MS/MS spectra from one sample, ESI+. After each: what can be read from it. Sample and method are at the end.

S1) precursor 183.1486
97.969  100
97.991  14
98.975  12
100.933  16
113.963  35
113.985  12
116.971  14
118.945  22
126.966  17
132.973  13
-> No formula scored well. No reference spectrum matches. Observed at 2.5 min.

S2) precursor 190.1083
92.050  13 C6H6N+
106.065  22 C7H8N+
107.073  42
108.081  41 C7H10N+
130.087  11
134.059  94
139.983  11
149.083  70 C7H9N4+
150.092  100
174.091  24
-> Tentative composition C9H12N5+. The call may need more than this one scan. Observed at 2.8 min.

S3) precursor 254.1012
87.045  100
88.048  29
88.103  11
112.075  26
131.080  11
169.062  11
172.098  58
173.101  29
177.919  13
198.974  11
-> Low-mass fragments fit 87.045 C4H7O2+. Candidate ion formulas, none certain: C12H16NO5+, score 0.20. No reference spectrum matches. Observed at 2.9 min.

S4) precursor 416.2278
99.045  11 C5H7O2+
115.040  22 C5H7O3+
123.116  32 C9H15+
145.050  31 C6H9O4+
159.065  14 C7H11O4+
172.098  9
202.107  100 C9H16NO4+
203.111  22
216.122  57 C10H18NO4+
416.227  21 C20H34NO8+ precursor
-> C20H34NO8+; most likely C20H33NO8 as [M+H]+. No structure assigned. Observed at 3.2 min.

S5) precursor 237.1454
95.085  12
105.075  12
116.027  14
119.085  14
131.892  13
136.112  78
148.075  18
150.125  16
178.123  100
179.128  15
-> No formula scored well. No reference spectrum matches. Observed at 5.1 min.

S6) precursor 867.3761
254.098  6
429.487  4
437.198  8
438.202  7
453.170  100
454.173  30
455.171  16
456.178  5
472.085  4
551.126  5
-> Tentative composition C46H52N8NaO8+. Another ion of the same compound would help confirm this. Observed at 6.0 min.

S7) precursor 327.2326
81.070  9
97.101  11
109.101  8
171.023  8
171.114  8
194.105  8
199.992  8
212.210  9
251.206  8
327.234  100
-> Tentative composition C20H32NaO2+. Another ion of the same compound would help confirm this. Observed at 7.6 min.

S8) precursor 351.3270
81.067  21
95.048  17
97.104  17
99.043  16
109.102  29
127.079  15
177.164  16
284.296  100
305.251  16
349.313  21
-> Low-mass fragments fit 109.102 C8H13+. No formula scored well. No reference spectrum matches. Observed at 9.9 min.

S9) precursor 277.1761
81.073  17
87.046  15 C4H7O2+
109.102  12 C8H13+
149.023  100 C8H5O3+
149.066  13
152.061  13
158.083  13 C7H12NO3+
164.080  12
172.100  25
201.047  13
-> Tentative composition C12H25N2O5+. The call may need more than this one scan. Observed at 10.0 min.

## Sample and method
Source given for the study: environmental samples
Instrument: maXis
Preparation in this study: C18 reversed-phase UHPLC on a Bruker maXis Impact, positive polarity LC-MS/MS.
Material: bacterial isolate
Setting: cave
Title: Cave Bacteria Metabolic Profiling
MassIVE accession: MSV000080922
